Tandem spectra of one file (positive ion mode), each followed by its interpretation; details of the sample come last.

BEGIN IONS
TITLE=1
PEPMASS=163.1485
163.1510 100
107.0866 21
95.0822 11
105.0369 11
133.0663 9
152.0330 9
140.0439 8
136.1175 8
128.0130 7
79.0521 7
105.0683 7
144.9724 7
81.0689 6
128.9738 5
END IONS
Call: Neutral losses: C4H8 to 107.0866. Fragments with one fitting formula: 107.0866 C8H11+. It comes off at 9.0 min.

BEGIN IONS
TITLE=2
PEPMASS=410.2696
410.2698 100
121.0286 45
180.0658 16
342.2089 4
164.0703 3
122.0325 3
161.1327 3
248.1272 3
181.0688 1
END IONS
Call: Ion formula probably C26H36NO3+. (p = 0.81). It comes off at 8.8 min.
Peak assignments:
121.0286: C7H5O2+
161.1327: C12H17+
164.0703: C9H10NO2+
180.0658: C9H10NO3+
248.1272: C14H18NO3+ (loss of C12H18)
342.2089: C21H28NO3+ (loss of C5H8)
410.2698: C26H36NO3+ precursor

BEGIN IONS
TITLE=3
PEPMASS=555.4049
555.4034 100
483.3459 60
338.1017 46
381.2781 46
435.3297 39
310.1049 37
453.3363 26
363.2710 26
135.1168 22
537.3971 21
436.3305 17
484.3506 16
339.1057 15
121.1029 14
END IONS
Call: Ion formula probably C35H55O5+. A better scan would help confirm this. (p = 0.89). It comes off at 8.7 min.
Peak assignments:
121.1029: C9H13+
135.1168: C10H15+
363.2710: C26H35O+ (loss of C9H20O4)
381.2781: C26H37O2+ (loss of C9H18O3)
435.3297: C30H43O2+ (loss of C5H12O3)
453.3363: C30H45O3+ (loss of C5H10O2)
483.3459: C31H47O4+ (loss of C4H8O)
537.3971: C35H53O4+ (loss of H2O)
555.4034: C35H55O5+ precursor

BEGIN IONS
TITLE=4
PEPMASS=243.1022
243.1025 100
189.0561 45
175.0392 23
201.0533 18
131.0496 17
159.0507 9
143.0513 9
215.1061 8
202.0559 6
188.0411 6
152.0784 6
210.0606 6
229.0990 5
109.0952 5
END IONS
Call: Ion formula C15H15O3+; adduct and structure open. It comes off at 9.2 min.

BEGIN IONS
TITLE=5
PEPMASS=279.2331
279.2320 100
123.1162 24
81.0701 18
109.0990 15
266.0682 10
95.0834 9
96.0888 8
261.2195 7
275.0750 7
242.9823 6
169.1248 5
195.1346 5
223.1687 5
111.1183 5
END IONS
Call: Ion formula probably C18H31O2+. It comes off at 9.0 min.

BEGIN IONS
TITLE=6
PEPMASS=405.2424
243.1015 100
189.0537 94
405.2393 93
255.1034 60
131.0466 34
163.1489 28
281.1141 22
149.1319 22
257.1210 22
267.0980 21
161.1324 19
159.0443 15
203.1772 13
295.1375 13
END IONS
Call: Formula candidates: C19H37N2O5S+ (score 0.18, explains 90%). Fragments with one fitting formula: 163.1489 C12H19+. It comes off at 9.6 min.

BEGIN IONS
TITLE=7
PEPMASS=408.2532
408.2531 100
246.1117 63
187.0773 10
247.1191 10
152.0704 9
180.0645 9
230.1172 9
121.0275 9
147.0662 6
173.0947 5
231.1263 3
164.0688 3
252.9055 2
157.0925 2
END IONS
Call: Ion formula probably C26H34NO3+. (p = 0.51). It comes off at 8.7 min.
Peak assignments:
121.0275: C7H5O2+
152.0704: C8H10NO2+
180.0645: C9H10NO3+
187.0773: C12H11O2+
230.1172: C14H16NO2+ (loss of C12H18O)
246.1117: C14H16NO3+ (loss of C12H18)
408.2531: C26H34NO3+ precursor

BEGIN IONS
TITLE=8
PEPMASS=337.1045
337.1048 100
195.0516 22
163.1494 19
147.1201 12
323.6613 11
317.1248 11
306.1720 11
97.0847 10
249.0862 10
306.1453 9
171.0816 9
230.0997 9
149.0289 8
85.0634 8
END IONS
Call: Unassigned. It comes off at 9.5 min.

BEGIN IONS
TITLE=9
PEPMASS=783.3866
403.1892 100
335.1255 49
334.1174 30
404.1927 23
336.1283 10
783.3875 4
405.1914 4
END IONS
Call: Ion formula probably C48H56NaO8+. Class: Coumarins and derivatives. (p = 0.86). It comes off at 9.3 min.
Peak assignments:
335.1255: C19H20NaO4+
783.3875: C48H56NaO8+ precursor

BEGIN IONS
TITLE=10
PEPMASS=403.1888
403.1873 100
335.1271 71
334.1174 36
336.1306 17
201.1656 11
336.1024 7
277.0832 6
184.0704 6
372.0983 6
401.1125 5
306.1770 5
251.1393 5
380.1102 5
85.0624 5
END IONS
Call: Ion formula probably C24H28NaO4+. A better scan would help confirm this. (p = 0.79). It comes off at 9.4 min.
Peak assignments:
201.1656: C15H21+
251.1393: C16H20NaO+ (loss of C8H8O3)
277.0832: C16H14NaO3+ (loss of C8H14O)
335.1271: C19H20NaO4+ (loss of C5H8)
403.1873: C24H28NaO4+ precursor

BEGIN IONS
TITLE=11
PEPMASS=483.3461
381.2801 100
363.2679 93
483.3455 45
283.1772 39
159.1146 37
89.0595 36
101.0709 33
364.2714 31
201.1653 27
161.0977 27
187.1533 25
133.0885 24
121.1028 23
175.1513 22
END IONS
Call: Ion formula C31H47O4+; adduct and structure open. A better scan would help confirm this. (p = 0.97). It comes off at 8.8 min.
Peak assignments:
121.1028: C9H13+
161.0977: C11H13O+
201.1653: C15H21+
363.2679: C26H35O+ (loss of C5H12O3)
381.2801: C26H37O2+ (loss of C5H10O2)
483.3455: C31H47O4+ precursor

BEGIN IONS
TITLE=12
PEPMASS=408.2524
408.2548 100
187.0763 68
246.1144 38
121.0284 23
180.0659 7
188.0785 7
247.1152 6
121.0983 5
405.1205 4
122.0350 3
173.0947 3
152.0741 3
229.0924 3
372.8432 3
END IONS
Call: Ion formula probably C26H34NO3+. A better scan would help confirm this. (p = 0.77). It comes off at 9.2 min.
Peak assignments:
121.0284: C7H5O2+
180.0659: C9H10NO3+
187.0763: C12H11O2+
246.1144: C14H16NO3+ (loss of C12H18)
408.2548: C26H34NO3+ precursor

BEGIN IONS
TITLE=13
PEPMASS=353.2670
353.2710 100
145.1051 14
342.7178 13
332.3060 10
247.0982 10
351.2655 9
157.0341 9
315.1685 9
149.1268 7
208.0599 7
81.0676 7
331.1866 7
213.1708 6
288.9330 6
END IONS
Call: Ion formula C19H38NaO4+; adduct and structure open. This ion alone may not settle the call. It comes off at 9.4 min.

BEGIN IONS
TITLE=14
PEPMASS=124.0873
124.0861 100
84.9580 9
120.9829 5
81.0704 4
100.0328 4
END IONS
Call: Ion formula probably C6H10N3+. It comes off at 9.5 min.

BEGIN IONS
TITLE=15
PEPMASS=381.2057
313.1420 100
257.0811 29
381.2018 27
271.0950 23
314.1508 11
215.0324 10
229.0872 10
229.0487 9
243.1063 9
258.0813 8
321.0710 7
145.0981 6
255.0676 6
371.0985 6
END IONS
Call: C24H29O4+; most likely C24H28O4 as [M+H]+. No structure assigned. Class: Coumarins and derivatives. (p = 0.81). It comes off at 9.5 min.
Possible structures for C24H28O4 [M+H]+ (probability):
Ponfolin, C=CC(C)(C)Oc1c2c(c(C(C)(C)C=C)c3oc(=O)ccc13)OC(C)(C)C=C2, p=0.48
Clausarin, C=CC(C)(C)c1cc2c(O)c3c(c(C(C)(C)C=C)c2oc1=O)OC(C)(C)C=C3, p=0.06
something else, p=0.46
Peak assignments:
229.0487: C13H9O4+ (loss of C11H20)
229.0872: C14H13O3+ (loss of C10H16O)
255.0676: C15H11O4+ (loss of C9H18)
257.0811: C15H13O4+ (loss of C9H16)
271.0950: C16H15O4+ (loss of C8H14)
313.1420: C19H21O4+ (loss of C5H8)

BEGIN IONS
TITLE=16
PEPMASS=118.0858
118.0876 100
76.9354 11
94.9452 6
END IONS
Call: Ion formula C5H12NO2+; adduct and structure open. A better scan would help confirm this. It comes off at 9.2 min.

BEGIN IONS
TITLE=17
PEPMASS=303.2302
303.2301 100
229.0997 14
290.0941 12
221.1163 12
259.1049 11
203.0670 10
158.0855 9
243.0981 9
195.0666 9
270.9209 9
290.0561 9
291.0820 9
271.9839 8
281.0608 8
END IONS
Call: Ion formula C18H32NaO2+; adduct and structure open. This ion alone may not settle the call. It comes off at 9.6 min.

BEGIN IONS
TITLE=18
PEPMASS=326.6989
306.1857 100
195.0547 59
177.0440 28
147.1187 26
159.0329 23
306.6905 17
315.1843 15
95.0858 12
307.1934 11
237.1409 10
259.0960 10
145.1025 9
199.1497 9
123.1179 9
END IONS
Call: Fragments with one fitting formula: 123.1179 C9H15+, 95.0858 C7H11+. It comes off at 8.7 min.

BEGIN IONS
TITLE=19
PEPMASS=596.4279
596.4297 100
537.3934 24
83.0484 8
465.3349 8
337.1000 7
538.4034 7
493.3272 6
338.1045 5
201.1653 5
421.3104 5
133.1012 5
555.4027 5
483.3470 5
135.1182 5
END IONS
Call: Ion formula probably C37H58NO5+. This ion alone may not settle the call. (p = 0.54). It comes off at 9.4 min.
Peak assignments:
83.0484: C5H7O+
133.1012: C10H13+
135.1182: C10H15+
201.1653: C15H21+
421.3104: C29H41O2+ (loss of C8H17NO3)
465.3349: C31H45O3+ (loss of C6H13NO2)
483.3470: C31H47O4+ (loss of C6H11NO)
537.3934: C35H53O4+ (loss of C2H5NO)
555.4027: C35H55O5+ (loss of C2H3N)
596.4297: C37H58NO5+ precursor

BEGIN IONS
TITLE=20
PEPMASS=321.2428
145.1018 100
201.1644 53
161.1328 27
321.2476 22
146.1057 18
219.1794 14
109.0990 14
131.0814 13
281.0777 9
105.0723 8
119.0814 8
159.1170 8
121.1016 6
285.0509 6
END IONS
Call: Ion formula C20H33O3+; adduct and structure open. A better scan would help confirm this. (p = 0.95). It comes off at 8.9 min.
Possible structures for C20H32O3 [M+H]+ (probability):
CCC(C)C(=O)OC1CC=CC2=CC(O)C(C)C(C(C)(C)C)C21, p=0.18
CCC(C)C(=O)OC1CC(O)C=C2C=CC(C)C(C(C)(C)C)C21, p=0.13
something else, p=0.69
Peak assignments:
121.1016: C9H13+
145.1018: C11H13+ (loss of C9H20O3)
159.1170: C12H15+ (loss of C8H18O3)
161.1328: C12H17+ (loss of C8H16O3)
201.1644: C15H21+ (loss of C5H12O3)

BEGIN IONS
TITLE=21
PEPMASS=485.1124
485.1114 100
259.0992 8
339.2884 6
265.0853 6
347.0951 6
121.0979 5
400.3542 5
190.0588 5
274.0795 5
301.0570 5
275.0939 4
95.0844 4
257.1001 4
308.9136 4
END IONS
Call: Ion formula C23H21F3N2NaO3S+; adduct and structure open. This ion alone may not settle the call. (p = 0.91). It comes off at 9.1 min.

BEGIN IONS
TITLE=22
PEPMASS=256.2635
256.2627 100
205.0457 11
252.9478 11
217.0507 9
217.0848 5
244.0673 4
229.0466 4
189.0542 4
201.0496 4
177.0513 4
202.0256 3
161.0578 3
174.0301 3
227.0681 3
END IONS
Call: Ion formula probably C16H34NO+. A better scan would help confirm this. It comes off at 9.1 min.

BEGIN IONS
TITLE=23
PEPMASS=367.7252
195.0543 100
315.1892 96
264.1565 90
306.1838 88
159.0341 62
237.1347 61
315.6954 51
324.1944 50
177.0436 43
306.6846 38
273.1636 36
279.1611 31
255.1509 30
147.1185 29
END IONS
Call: No annotation. It comes off at 8.8 min.

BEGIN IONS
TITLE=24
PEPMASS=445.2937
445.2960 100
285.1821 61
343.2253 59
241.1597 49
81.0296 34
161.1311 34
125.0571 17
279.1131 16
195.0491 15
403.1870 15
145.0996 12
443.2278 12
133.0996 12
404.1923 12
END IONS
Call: C25H42NaO5+; most likely C25H42O5 as [M+Na]+. No structure assigned. (p = 0.89). It comes off at 8.7 min.
Peak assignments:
125.0571: C5H10NaO2+
241.1597: C17H21O+
285.1821: C17H26NaO2+ (loss of C8H16O3)
445.2960: C25H42NaO5+ precursor

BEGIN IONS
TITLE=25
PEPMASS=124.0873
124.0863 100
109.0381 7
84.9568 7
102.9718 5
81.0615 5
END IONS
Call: Ion formula probably C6H10N3+. A better scan would help confirm this. It comes off at 8.9 min.

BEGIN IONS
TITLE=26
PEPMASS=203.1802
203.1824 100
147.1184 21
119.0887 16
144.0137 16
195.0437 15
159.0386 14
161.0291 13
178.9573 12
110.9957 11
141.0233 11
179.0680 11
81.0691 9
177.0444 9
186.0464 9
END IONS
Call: Neutral losses: C4H8 to 147.1184. Fragments with one fitting formula: 147.1184 C11H15+. It comes off at 9.6 min.

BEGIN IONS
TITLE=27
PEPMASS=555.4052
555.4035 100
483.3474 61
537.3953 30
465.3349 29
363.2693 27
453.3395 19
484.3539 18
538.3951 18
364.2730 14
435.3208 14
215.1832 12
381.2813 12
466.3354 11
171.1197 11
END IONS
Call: Ion formula probably C35H55O5+. (p = 0.69). It comes off at 9.4 min.
Peak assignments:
363.2693: C26H35O+ (loss of C9H20O4)
381.2813: C26H37O2+ (loss of C9H18O3)
453.3395: C30H45O3+ (loss of C5H10O2)
465.3349: C31H45O3+ (loss of C4H10O2)
483.3474: C31H47O4+ (loss of C4H8O)
537.3953: C35H53O4+ (loss of H2O)
555.4035: C35H55O5+ precursor

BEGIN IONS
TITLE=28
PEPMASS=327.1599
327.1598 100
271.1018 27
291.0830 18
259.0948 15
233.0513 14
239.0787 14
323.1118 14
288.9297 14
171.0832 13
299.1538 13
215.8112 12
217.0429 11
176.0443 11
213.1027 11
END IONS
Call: Ion formula probably C20H23O4+. Much of the strong signal is not assigned to this ion. It comes off at 9.3 min.

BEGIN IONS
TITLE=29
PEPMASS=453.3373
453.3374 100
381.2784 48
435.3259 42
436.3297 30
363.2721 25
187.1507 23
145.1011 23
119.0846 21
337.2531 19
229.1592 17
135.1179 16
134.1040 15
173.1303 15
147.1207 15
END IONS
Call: Ion formula probably C30H45O3+. (p = 0.89). It comes off at 8.8 min.
Peak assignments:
119.0846: C9H11+
135.1179: C10H15+
145.1011: C11H13+
229.1592: C16H21O+
337.2531: C24H33O+ (loss of C6H12O2)
363.2721: C26H35O+ (loss of C4H10O2)
381.2784: C26H37O2+ (loss of C4H8O)
435.3259: C30H43O2+ (loss of H2O)
453.3374: C30H45O3+ precursor

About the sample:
Organism: Citrus sinensis
Mass spectrometer: maXis 4G
Study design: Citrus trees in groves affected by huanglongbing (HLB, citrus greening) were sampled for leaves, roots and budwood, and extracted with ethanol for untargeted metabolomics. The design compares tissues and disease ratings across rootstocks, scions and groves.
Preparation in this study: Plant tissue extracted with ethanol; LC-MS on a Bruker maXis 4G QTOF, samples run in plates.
Genotype: rootstock: Sour Orange
Material: Roots
Hlb disease rating: 2.5
Strain: Parson Brown
Health: Survivor
Dataset: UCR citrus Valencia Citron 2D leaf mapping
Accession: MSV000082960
